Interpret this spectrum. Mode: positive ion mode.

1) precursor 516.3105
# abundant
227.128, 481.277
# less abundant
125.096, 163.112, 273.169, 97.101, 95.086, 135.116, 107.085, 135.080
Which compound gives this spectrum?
By mass alone: 163.112 C11H15O+, 135.116 C10H15+, 107.085 C8H11+, 97.101 C7H13+, 95.086 C7H11+. tR 5.7 min.

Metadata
Species named by the depositors: Homo sapiens
MS platform: Q Exactive
Preparation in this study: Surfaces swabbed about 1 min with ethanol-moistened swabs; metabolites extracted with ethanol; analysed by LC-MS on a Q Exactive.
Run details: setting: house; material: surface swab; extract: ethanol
Study: Homechem LCMS data
Accession: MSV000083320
